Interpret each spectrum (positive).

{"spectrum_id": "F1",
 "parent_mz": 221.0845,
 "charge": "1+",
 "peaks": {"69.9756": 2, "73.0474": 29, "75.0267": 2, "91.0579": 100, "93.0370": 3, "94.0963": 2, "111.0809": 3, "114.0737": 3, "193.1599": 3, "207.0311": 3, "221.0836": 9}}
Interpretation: Candidate ion formulas, none certain: C9H17O4S+ (53% of fragment height). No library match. Elutes at 440 s.

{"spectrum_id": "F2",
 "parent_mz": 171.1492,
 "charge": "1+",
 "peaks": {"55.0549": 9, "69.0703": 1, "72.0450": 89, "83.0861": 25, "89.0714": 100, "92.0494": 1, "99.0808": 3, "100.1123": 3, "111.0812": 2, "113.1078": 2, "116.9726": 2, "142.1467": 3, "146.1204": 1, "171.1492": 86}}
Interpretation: Ion C9H19N2O+, likely [M+H]+ of C9H18N2O; structure open. Elutes at 444 s.
Ranked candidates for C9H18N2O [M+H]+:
- 0.28 3-Cyclohexyl-1,1-dimethylurea, CN(C)C(=O)NC1CCCCC1
- 0.72 something else
Annotated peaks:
- 55.0549 = C4H7+ (C5H12N2O lost)
- 72.0450 = C3H6NO+ (C6H13N lost)
- 83.0861 = C6H11+ (C3H8N2O lost)
- 89.0714 = C3H9N2O+ (C6H10 lost)
- 171.1492 = C9H19N2O+ precursor

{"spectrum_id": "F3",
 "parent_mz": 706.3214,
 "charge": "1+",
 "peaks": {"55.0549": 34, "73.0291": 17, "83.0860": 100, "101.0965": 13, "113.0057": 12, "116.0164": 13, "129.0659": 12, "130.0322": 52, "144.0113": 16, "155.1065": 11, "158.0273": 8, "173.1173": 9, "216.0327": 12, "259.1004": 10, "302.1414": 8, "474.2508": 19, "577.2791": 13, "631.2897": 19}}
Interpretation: Neutral losses: C2H5NO2 to 631.2897, C5H7NO3 to 577.2791. Small ions: 173.1173 C9H17O3+, 129.0659 C5H9N2O2+, 101.0965 C6H13O+, 83.0860 C6H11+, 73.0291 C3H5O2+. Formula: undetermined. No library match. Elutes at 468 s.

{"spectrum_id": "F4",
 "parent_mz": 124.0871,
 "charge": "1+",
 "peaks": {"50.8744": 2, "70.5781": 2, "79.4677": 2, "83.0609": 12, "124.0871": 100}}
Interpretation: The ion is C6H10N3+. Possibly formed in the source. Elutes at 468 s.
Annotated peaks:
- 83.0609 = C4H7N2+ (C2H3N lost)
- 124.0871 = C6H10N3+ precursor

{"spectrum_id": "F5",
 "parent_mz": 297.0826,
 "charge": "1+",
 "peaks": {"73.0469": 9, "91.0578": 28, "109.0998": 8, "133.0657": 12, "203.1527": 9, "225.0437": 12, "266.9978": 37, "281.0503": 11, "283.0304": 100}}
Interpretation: Reads as iron adduct ion (FeC10H25O4S+). Elutes at 496 s.

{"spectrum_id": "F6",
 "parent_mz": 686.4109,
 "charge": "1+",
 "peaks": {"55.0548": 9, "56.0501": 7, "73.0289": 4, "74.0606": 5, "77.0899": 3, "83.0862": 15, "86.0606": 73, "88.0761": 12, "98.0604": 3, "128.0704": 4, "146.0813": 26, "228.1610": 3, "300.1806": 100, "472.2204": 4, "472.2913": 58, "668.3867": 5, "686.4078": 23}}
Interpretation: Candidate ion formulas, none certain: C35H60NO12+ (87% of fragment height). Under C35H60NO12+: peaks explained: 472.2913 C24H42NO8+, 472.2204 C22H34NO10+, 300.1806 C15H26NO5+, 83.0862 C6H11+, 55.0548 C4H7+. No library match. Elutes at 528 s.

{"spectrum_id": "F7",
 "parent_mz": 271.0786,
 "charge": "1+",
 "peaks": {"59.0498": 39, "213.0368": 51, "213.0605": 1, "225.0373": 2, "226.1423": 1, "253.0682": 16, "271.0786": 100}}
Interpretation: Best ion formula, uncertain: C16H15O2S+. Elutes at 538 s.
Ranked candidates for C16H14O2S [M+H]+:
- 0.10 2-(2-hydroxypropan-2-yl)thioxanthen-9-one, CC(C)(O)c1ccc2sc3ccccc3c(=O)c2c1 (in silico)
- 0.90 something else
Annotated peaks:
- 59.0498 = C3H7O+
- 213.0368 = C13H9OS+ (C3H6O lost)
- 253.0682 = C16H13OS+ (H2O lost)
- 271.0786 = C16H15O2S+ precursor

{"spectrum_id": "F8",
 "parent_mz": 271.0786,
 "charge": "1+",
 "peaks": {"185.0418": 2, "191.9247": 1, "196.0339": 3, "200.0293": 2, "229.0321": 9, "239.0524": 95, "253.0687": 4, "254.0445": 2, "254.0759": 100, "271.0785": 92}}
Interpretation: Best ion formula, uncertain: C16H15O2S+. Elutes at 561 s.
Annotated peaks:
- 229.0321 = C13H9O2S+ (C3H6 lost)
- 239.0524 = C15H11OS+ (CH4O lost)
- 253.0687 = C16H13OS+ (H2O lost)
- 254.0759 = C16H14OS+•
- 271.0785 = C16H15O2S+ precursor

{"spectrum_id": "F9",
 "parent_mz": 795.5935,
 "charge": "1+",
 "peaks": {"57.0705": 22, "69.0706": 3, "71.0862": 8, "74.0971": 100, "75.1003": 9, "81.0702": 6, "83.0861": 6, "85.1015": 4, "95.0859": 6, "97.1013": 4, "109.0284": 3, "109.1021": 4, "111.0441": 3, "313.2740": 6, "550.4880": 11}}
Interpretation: Small ions: 95.0859 C7H11+, 83.0861 C6H11+, 81.0702 C6H9+, 74.0971 C4H12N+, 71.0862 C5H11+, 57.0705 C4H9+. Formula: undetermined. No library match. Elutes at 580 s.

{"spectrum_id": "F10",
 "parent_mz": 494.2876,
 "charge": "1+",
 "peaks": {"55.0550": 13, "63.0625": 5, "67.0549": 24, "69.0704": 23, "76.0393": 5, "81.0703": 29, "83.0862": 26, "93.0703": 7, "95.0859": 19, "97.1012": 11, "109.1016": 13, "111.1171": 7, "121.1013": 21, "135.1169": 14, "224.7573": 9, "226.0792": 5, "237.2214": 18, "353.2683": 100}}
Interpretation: The ion is C23H45NO8P+. Class: Glycerophospholipids. Elutes at 612 s.
Annotated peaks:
- 55.0550 = C4H7+
- 67.0549 = C5H7+
- 69.0704 = C5H9+
- 76.0393 = C2H6NO2+
- 81.0703 = C6H9+
- 83.0862 = C6H11+
- 93.0703 = C7H9+
- 95.0859 = C7H11+
- 97.1012 = C7H13+
- 109.1016 = C8H13+
- 111.1171 = C8H15+
- 121.1013 = C9H13+
- 135.1169 = C10H15+
- 237.2214 = C16H29O+

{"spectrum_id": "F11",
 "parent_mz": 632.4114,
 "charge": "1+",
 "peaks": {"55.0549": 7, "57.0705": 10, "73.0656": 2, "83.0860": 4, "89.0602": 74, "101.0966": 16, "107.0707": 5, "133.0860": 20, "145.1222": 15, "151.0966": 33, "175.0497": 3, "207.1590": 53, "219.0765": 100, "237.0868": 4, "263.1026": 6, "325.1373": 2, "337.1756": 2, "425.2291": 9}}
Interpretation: Small ions: 151.0966 C6H15O4+, 145.1222 C8H17O2+, 133.0860 C6H13O3+, 107.0707 C4H11O3+, 101.0966 C6H13O+, 89.0602 C4H9O2+. Formula: undetermined. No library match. Elutes at 618 s.

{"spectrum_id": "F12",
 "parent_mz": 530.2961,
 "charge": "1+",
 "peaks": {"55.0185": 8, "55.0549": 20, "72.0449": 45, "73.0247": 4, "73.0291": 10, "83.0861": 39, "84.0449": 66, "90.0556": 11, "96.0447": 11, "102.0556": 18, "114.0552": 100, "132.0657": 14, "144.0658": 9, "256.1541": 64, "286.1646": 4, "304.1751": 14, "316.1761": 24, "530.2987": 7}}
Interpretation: Small ions: 144.0658 C6H10NO3+, 132.0657 C5H10NO3+, 114.0552 C5H8NO2+, 102.0556 C4H8NO2+, 96.0447 C5H6NO+, 90.0556 C3H8NO2+, 84.0449 C4H6NO+, 83.0861 C6H11+, 73.0291 C3H5O2+, 72.0449 C3H6NO+. Formula: undetermined. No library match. Elutes at 619 s.

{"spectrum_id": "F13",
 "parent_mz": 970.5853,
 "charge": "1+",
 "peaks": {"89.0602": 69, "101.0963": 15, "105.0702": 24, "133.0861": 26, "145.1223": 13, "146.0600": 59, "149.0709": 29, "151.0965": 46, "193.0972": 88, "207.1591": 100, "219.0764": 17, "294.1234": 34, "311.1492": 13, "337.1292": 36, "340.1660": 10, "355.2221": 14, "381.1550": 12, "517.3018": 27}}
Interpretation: Small ions: 149.0709 C8H9N2O+, 146.0600 C9H8NO+, 145.1223 C8H17O2+, 133.0861 C6H13O3+, 105.0702 C8H9+, 101.0963 C6H13O+, 89.0602 C4H9O2+. Formula: undetermined. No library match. Elutes at 623 s.

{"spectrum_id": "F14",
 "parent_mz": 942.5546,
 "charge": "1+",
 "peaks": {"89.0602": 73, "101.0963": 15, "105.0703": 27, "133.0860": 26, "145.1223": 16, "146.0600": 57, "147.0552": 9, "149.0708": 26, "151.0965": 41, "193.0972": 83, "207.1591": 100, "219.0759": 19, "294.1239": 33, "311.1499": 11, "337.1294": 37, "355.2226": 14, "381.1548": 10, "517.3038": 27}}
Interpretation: Small ions: 149.0708 C8H9N2O+, 147.0552 C8H7N2O+, 146.0600 C9H8NO+, 145.1223 C8H17O2+, 133.0860 C6H13O3+, 105.0703 C8H9+, 101.0963 C6H13O+, 89.0602 C4H9O2+. Formula: undetermined. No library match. Elutes at 624 s.

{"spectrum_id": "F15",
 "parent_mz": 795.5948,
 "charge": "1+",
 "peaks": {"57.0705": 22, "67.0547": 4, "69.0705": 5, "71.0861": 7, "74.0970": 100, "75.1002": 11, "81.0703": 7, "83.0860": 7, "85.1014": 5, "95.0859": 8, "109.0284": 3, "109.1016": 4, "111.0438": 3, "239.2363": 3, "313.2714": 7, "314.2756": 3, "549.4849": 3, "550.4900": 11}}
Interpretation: Small ions: 95.0859 C7H11+, 83.0860 C6H11+, 81.0703 C6H9+, 74.0970 C4H12N+, 71.0861 C5H11+, 57.0705 C4H9+. Formula: undetermined. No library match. Elutes at 635 s.

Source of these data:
Source: Escherichia coli
Mass spectrometer: Q Exactive HF
Preparation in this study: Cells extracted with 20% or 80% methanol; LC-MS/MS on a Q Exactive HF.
Genotype: cutA deletion
Extract: 80% methanol
Dataset: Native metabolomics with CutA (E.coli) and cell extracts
